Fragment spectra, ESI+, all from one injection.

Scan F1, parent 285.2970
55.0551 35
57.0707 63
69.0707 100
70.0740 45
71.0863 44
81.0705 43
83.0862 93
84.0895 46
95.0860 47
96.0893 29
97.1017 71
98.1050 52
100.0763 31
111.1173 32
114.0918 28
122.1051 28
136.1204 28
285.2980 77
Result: Small ions: 83.0862 C6H11+, 81.0705 C6H9+, 71.0863 C5H11+, 69.0707 C5H9+, 57.0707 C4H9+. No formula scored well. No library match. RT 2291 s.

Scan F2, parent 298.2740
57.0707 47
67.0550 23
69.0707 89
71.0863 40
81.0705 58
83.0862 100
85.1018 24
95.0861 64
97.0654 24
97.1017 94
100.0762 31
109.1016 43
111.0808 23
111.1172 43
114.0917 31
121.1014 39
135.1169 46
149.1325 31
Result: Small ions: 114.0917 C6H12NO+, 111.1172 C8H15+, 111.0808 C7H11O+, 109.1016 C8H13+, 100.0762 C5H10NO+, 97.1017 C7H13+, 97.0654 C6H9O+, 95.0861 C7H11+, 85.1018 C6H13+, 83.0862 C6H11+, 81.0705 C6H9+, 71.0863 C5H11+, 69.0707 C5H9+, 67.0550 C5H7+, 57.0707 C4H9+. No formula scored well. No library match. RT 2292 s.

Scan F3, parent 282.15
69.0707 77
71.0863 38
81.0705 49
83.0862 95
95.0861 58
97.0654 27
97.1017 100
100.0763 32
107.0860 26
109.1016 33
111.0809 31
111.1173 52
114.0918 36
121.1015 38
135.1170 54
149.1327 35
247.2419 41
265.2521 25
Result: Small ions: 149.1327 C11H17+, 135.1170 C10H15+, 121.1015 C9H13+, 114.0918 C6H12NO+, 111.1173 C8H15+, 111.0809 C7H11O+, 109.1016 C8H13+, 107.0860 C8H11+, 100.0763 C5H10NO+, 97.1017 C7H13+, 97.0654 C6H9O+, 95.0861 C7H11+, 83.0862 C6H11+, 81.0705 C6H9+, 71.0863 C5H11+, 69.0707 C5H9+. No formula scored well. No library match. RT 2294 s.

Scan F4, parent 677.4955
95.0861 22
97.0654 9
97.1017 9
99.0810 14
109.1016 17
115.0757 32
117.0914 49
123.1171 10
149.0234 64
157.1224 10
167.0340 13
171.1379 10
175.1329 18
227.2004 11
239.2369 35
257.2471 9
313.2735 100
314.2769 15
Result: Small ions: 123.1171 C9H15+, 117.0914 C6H13O2+, 115.0757 C6H11O2+, 109.1016 C8H13+, 99.0810 C6H11O+, 97.1017 C7H13+, 97.0654 C6H9O+, 95.0861 C7H11+. No formula scored well. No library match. RT 2294 s.

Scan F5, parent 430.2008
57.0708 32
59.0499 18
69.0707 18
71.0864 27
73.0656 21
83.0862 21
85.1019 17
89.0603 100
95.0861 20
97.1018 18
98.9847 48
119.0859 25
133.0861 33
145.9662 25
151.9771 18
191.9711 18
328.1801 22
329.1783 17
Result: Small ions: 119.0859 C9H11+, 97.1018 C7H13+, 95.0861 C7H11+, 89.0603 C4H9O2+, 85.1019 C6H13+, 83.0862 C6H11+, 73.0656 C4H9O+, 71.0864 C5H11+, 69.0707 C5H9+, 59.0499 C3H7O+. No formula scored well. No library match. RT 2295 s.

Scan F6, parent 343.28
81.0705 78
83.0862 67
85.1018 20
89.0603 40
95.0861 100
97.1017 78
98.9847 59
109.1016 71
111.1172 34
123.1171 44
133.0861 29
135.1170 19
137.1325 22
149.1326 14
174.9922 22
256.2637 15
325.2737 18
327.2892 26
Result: Small ions: 137.1325 C10H17+, 135.1170 C10H15+, 123.1171 C9H15+, 111.1172 C8H15+, 109.1016 C8H13+, 97.1017 C7H13+, 95.0861 C7H11+, 89.0603 C4H9O2+, 85.1018 C6H13+, 83.0862 C6H11+, 81.0705 C6H9+. No formula scored well. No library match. RT 2295 s.

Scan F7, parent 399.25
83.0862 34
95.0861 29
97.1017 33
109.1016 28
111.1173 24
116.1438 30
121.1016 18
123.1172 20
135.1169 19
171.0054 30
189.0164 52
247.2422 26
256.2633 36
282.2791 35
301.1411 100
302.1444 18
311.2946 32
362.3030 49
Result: Small ions: 135.1169 C10H15+, 123.1172 C9H15+, 121.1016 C9H13+, 116.1438 C7H18N+, 111.1173 C8H15+, 109.1016 C8H13+, 97.1017 C7H13+, 95.0861 C7H11+, 83.0862 C6H11+. No formula scored well. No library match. RT 2296 s.

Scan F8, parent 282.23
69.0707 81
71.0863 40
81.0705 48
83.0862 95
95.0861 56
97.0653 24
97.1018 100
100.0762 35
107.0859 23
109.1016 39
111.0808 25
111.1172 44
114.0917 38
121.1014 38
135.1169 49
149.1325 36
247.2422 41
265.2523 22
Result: Small ions: 81.0705 C6H9+, 71.0863 C5H11+, 69.0707 C5H9+. No formula scored well. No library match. RT 2297 s.

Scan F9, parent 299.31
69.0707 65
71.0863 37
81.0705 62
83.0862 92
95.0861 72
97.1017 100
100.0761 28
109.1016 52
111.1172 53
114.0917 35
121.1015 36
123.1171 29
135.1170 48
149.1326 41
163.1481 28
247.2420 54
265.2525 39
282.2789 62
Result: Small ions: 97.1017 C7H13+, 95.0861 C7H11+, 83.0862 C6H11+, 81.0705 C6H9+, 71.0863 C5H11+, 69.0707 C5H9+. No formula scored well. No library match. RT 2297 s.

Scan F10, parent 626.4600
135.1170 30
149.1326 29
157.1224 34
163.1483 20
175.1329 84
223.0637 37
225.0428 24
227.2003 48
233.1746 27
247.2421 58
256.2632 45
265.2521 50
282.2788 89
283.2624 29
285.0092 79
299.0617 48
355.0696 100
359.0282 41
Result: Small ions: 163.1483 C12H19+, 149.1326 C11H17+, 135.1170 C10H15+. No formula scored well. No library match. RT 2299 s.

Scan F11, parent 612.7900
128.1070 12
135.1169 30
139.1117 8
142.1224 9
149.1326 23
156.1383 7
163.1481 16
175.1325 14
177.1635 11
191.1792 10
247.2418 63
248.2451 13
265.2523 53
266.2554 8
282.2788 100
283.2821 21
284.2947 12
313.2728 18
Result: Small ions: 149.1326 C11H17+, 135.1169 C10H15+. No formula scored well. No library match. RT 2299 s.

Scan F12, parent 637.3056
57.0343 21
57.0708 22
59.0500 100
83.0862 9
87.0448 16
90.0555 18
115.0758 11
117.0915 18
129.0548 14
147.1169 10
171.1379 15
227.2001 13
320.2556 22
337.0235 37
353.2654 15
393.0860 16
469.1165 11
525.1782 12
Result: Small ions: 147.1169 C11H15+, 129.0548 C6H9O3+, 117.0915 C6H13O2+, 115.0758 C6H11O2+, 90.0555 C3H8NO2+, 87.0448 C4H7O2+, 83.0862 C6H11+, 59.0500 C3H7O+, 57.0343 C3H5O+. No formula scored well. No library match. RT 2300 s.

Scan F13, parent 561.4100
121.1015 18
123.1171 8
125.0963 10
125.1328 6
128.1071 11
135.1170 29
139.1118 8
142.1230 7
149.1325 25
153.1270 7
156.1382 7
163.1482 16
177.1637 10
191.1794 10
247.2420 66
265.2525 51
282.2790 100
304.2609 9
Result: Small ions: 142.1230 C8H16NO+, 135.1170 C10H15+, 125.1328 C9H17+, 125.0963 C8H13O+, 123.1171 C9H15+, 121.1015 C9H13+. No formula scored well. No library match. RT 2300 s.

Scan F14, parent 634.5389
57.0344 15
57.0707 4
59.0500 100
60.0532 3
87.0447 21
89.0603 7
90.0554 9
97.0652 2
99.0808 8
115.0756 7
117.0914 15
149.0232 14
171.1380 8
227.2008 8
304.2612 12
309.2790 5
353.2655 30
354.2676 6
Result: Small ions: 117.0914 C6H13O2+, 115.0756 C6H11O2+, 99.0808 C6H11O+, 90.0554 C3H8NO2+, 89.0603 C4H9O2+, 87.0447 C4H7O2+, 59.0500 C3H7O+. No formula scored well. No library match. RT 2301 s.

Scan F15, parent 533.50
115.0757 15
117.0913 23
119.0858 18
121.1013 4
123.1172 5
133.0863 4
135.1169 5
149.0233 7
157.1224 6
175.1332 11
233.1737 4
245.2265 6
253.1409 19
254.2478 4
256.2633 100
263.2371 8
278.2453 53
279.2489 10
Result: Small ions: 123.1172 C9H15+, 119.0858 C9H11+, 117.0913 C6H13O2+, 115.0757 C6H11O2+. No formula scored well. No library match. RT 2301 s.

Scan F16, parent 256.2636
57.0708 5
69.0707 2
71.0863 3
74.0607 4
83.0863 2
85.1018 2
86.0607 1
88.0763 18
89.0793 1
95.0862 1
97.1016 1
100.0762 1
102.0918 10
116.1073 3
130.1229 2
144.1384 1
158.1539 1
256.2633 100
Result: Small ions: 130.1229 C7H16NO+, 116.1073 C6H14NO+, 102.0918 C5H12NO+, 100.0762 C5H10NO+, 88.0763 C4H10NO+, 85.1018 C6H13+, 83.0863 C6H11+, 74.0607 C3H8NO+, 71.0863 C5H11+, 69.0707 C5H9+. No formula scored well. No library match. RT 2302 s.

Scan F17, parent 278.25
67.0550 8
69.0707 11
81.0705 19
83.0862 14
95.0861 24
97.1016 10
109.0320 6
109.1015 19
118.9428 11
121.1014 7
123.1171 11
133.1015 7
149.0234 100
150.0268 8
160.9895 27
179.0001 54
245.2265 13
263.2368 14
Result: Small ions: 123.1171 C9H15+, 121.1014 C9H13+, 109.1015 C8H13+, 97.1016 C7H13+, 95.0861 C7H11+, 83.0862 C6H11+, 81.0705 C6H9+, 69.0707 C5H9+, 67.0550 C5H7+. No formula scored well. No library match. RT 2303 s.

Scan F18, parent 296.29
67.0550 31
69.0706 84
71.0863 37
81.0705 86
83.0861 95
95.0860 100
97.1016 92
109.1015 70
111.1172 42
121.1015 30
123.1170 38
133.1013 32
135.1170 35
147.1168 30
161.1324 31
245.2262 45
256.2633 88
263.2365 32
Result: Small ions: 95.0860 C7H11+, 83.0861 C6H11+, 81.0705 C6H9+, 71.0863 C5H11+, 69.0706 C5H9+, 67.0550 C5H7+. No formula scored well. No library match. RT 2303 s.

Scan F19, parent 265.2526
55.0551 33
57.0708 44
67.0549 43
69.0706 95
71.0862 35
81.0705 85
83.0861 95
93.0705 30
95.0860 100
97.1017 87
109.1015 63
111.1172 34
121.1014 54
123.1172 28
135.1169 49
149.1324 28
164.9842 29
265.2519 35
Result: Small ions: 135.1169 C10H15+, 123.1172 C9H15+, 121.1014 C9H13+, 111.1172 C8H15+, 109.1015 C8H13+, 97.1017 C7H13+, 95.0860 C7H11+, 93.0705 C7H9+, 83.0861 C6H11+, 81.0705 C6H9+, 71.0862 C5H11+, 69.0706 C5H9+, 67.0549 C5H7+. No formula scored well. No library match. RT 2304 s.

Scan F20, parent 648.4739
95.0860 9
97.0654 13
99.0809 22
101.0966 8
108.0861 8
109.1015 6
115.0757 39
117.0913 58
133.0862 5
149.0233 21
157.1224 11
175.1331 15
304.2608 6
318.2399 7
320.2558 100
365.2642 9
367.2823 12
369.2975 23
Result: Small ions: 117.0913 C6H13O2+, 115.0757 C6H11O2+, 109.1015 C8H13+, 101.0966 C6H13O+, 99.0809 C6H11O+, 97.0654 C6H9O+, 95.0860 C7H11+. No formula scored well. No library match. RT 2307 s.

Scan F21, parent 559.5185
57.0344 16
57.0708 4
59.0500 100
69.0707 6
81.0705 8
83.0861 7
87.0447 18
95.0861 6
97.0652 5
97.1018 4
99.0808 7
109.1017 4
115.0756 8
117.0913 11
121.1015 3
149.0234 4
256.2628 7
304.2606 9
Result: Small ions: 117.0913 C6H13O2+, 115.0756 C6H11O2+, 99.0808 C6H11O+, 95.0861 C7H11+, 87.0447 C4H7O2+, 83.0861 C6H11+, 81.0705 C6H9+, 69.0707 C5H9+, 59.0500 C3H7O+. No formula scored well. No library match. RT 2308 s.

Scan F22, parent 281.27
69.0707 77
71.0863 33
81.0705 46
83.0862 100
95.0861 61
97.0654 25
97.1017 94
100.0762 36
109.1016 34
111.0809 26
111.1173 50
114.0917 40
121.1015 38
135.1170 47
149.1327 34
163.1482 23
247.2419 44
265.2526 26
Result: Small ions: 81.0705 C6H9+, 71.0863 C5H11+, 69.0707 C5H9+. No formula scored well. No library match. RT 2309 s.

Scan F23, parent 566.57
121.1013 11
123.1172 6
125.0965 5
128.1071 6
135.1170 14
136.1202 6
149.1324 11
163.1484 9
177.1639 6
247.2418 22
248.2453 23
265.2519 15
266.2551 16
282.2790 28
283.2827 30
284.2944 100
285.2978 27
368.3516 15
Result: Small ions: 163.1484 C12H19+, 135.1170 C10H15+, 125.0965 C8H13O+, 123.1172 C9H15+, 121.1013 C9H13+. No formula scored well. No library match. RT 2310 s.

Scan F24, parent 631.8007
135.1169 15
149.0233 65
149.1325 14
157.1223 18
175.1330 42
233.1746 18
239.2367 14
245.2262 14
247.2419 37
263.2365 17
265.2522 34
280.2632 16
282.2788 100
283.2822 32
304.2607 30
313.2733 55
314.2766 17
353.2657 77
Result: Small ions: 135.1169 C10H15+. No formula scored well. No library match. RT 2310 s.

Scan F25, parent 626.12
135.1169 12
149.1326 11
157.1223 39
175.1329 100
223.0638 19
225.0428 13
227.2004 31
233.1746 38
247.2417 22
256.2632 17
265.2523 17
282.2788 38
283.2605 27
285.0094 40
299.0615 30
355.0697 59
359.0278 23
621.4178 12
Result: Likely siloxane background ion. RT 2311 s.

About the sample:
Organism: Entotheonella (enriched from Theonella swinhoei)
Mass spectrometer: Q Exactive
Dataset: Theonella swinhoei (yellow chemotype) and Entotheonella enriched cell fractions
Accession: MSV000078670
